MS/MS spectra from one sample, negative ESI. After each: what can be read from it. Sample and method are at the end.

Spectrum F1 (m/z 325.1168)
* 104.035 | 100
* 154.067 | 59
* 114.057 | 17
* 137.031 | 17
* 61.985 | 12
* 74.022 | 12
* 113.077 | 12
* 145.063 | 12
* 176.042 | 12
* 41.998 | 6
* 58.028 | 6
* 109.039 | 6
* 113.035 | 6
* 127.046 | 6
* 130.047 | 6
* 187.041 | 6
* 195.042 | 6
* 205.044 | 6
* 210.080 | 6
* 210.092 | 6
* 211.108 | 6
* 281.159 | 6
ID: Fragments with one fitting formula: 114.057 C5H8NO2-, 113.035 C4H5N2O2-, 104.035 C3H6NO3-. Formula: undetermined. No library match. Eluted at 6.3 min.

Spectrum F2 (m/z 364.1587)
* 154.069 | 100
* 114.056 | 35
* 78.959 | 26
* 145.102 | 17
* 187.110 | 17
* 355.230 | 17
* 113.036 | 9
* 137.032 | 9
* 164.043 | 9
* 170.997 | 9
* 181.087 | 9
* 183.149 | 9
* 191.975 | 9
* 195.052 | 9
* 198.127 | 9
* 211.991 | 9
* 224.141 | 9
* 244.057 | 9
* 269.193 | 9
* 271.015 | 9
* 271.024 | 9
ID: Fragments with one fitting formula: 145.102 C11H13-, 114.056 C5H8NO2-. Formula: undetermined. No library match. Eluted at 6.3 min.

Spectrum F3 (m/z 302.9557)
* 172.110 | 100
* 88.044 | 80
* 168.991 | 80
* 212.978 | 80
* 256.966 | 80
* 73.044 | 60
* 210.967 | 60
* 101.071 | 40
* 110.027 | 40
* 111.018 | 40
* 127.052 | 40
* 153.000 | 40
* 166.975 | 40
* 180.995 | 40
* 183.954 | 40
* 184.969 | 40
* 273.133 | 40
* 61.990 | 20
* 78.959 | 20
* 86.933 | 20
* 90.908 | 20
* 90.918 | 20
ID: Fragments with one fitting formula: 101.071 C4H9N2O-. Formula: undetermined. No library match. The spectrum may be mixed. Eluted at 6.3 min.

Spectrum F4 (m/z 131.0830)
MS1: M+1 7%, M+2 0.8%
* 41.998 | 100 CNO- (C4H11NO lost)
* 58.027 | 20
* 70.025 | 20
ID: Tentative composition C5H11N2O2-. Confidence 0.89. Eluted at 6.3 min.

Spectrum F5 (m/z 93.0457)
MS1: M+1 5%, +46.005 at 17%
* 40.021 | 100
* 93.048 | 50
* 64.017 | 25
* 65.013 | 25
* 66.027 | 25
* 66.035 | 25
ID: Mass differences fit HCN to 66.035. Fragments with one fitting formula: 66.035 C4H4N-. Formula: undetermined. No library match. Eluted at 6.4 min.

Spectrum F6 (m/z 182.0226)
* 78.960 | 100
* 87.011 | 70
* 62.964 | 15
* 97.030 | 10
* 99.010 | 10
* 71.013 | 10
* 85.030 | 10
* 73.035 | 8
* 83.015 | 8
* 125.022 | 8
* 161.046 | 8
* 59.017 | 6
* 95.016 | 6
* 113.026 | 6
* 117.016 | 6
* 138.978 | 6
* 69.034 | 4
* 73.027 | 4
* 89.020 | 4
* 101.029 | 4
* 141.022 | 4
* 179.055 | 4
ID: The ion is C4H9NO5P-. A better scan would help confirm this. Eluted at 6.4 min.

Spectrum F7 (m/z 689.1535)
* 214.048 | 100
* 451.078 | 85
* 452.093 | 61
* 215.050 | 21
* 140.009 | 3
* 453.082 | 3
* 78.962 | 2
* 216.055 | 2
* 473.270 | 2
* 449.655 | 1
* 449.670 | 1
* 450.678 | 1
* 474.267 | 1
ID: Formula candidates: C22H34N4O19P- 0.21. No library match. Eluted at 6.4 min.

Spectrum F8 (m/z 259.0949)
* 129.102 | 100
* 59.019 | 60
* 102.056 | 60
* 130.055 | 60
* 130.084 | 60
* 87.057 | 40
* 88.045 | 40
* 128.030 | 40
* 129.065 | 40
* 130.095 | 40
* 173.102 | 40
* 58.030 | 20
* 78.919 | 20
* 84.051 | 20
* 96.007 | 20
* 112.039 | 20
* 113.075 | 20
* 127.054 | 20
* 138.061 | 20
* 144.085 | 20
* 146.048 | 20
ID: Mass differences fit C5H8O4 to 127.054. Fragments with one fitting formula: 102.056 C4H8NO2-, 87.057 C3H7N2O-, 58.030 C2H4NO-. Formula: undetermined. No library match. Eluted at 6.4 min.

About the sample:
Source: Homo sapiens
MS platform: ABI Sciex 6600 TripleTOF
Run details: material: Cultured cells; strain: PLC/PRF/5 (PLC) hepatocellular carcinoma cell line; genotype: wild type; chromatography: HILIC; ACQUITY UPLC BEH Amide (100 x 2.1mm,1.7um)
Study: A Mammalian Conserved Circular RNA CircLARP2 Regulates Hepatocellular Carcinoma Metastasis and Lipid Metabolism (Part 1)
